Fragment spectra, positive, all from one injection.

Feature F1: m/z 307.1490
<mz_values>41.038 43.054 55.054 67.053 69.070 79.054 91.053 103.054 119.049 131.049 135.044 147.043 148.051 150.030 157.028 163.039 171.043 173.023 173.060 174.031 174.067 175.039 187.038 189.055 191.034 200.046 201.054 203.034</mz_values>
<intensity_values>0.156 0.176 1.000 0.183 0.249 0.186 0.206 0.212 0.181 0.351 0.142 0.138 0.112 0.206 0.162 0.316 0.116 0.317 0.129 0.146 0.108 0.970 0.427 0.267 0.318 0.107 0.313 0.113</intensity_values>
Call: Fragments with one fitting formula: 103.054 C8H7+, 79.054 C6H7+, 69.070 C5H9+, 67.053 C5H7+, 55.054 C4H7+, 43.054 C3H7+, 41.038 C3H5+. Retention time: 6.4 min.

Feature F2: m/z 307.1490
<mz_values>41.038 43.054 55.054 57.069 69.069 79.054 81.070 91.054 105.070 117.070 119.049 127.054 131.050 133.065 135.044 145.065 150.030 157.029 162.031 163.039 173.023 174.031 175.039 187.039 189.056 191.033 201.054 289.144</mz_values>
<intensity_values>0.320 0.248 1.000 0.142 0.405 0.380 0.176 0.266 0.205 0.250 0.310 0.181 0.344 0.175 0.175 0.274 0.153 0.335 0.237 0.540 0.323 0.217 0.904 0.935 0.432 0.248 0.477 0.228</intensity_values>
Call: Best ion formula, uncertain: C15H24NaO5+. The call may need more than this one scan. (p = 0.69). Retention time: 6.3 min.
Peak formulas, by exact mass: 163.039 C9H7O3+; 150.030 C8H6O3+•; 145.065 C10H9O+; 135.044 C8H7O2+; 133.065 C9H9O+; 131.050 C9H7O+; 127.054 C10H7+; 119.049 C8H7O+; 117.070 C9H9+; 105.070 C8H9+; 91.054 C7H7+; 81.070 C6H9+; 79.054 C6H7+; 69.069 C5H9+; 55.054 C4H7+; 43.054 C3H7+; 41.038 C3H5+

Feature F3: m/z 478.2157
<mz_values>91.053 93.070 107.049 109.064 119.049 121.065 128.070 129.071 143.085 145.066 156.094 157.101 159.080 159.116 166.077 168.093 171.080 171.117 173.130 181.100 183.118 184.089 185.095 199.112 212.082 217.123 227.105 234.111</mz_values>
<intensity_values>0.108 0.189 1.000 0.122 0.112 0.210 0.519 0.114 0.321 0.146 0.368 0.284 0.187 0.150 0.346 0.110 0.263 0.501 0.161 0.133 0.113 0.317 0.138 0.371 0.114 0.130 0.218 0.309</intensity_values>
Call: Fragments with one fitting formula: 171.117 C13H15+, 159.116 C12H15+, 157.101 C12H13+, 143.085 C11H11+, 93.070 C7H9+, 91.053 C7H7+. Retention time: 6.3 min.

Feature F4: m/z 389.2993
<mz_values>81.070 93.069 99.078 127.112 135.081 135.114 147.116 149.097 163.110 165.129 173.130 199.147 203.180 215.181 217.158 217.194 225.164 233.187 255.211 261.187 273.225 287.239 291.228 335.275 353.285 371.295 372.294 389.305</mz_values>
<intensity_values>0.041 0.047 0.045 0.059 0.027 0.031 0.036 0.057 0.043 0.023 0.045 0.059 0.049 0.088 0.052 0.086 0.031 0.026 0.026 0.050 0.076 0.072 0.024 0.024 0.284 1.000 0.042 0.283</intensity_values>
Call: Fragments with one fitting formula: 149.097 C10H13O+, 127.112 C8H15O+. Retention time: 6.3 min.

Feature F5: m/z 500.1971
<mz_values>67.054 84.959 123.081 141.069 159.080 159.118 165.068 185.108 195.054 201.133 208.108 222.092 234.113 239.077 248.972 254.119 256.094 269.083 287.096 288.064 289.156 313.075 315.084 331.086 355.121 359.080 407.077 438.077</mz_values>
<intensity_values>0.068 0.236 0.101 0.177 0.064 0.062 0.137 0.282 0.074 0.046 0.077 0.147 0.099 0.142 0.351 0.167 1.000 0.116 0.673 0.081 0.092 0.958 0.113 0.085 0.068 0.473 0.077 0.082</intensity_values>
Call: Fragments with one fitting formula: 141.069 C11H9+, 123.081 C8H11O+, 67.054 C5H7+. Retention time: 6.3 min.

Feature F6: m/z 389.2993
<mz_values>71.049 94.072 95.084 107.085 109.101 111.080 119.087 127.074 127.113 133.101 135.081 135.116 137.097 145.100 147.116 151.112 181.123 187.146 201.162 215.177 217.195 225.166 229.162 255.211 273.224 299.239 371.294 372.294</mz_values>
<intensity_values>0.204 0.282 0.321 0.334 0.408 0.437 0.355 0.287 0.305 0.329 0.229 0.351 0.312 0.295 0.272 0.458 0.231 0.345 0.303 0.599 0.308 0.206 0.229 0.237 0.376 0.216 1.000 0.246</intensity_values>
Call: Fragments with one fitting formula: 151.112 C10H15O+, 147.116 C11H15+, 135.116 C10H15+, 135.081 C9H11O+, 133.101 C10H13+, 127.113 C8H15O+, 109.101 C8H13+, 107.085 C8H11+. Retention time: 6.3 min.

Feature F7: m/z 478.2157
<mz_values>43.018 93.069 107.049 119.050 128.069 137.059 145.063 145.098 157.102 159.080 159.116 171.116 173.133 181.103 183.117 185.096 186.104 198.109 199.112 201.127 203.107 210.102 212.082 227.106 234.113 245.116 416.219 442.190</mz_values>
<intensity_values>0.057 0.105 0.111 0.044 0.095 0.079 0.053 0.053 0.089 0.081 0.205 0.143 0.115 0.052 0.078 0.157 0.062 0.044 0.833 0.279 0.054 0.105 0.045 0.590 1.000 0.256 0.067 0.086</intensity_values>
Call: Fragments with one fitting formula: 173.133 C13H17+, 171.116 C13H15+, 159.116 C12H15+, 93.069 C7H9+, 43.018 C2H3O+. Retention time: 6.3 min.

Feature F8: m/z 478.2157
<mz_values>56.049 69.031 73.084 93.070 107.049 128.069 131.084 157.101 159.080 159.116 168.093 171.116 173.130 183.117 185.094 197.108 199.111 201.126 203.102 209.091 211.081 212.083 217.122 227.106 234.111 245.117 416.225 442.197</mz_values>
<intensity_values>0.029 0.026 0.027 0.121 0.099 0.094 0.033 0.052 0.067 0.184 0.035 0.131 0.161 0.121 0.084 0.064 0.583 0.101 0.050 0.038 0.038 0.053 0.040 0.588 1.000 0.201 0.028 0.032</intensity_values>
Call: Tentative formulas, best first: C23H32N3O8+ (score 0.15, explains 95%). Fragments with one fitting formula: 171.116 C13H15+, 157.101 C12H13+, 93.070 C7H9+. Retention time: 6.4 min.

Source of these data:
Source: Penicillium atrosanguineum
Acquired on: 6545 Q-TOF LC/MS
Preparation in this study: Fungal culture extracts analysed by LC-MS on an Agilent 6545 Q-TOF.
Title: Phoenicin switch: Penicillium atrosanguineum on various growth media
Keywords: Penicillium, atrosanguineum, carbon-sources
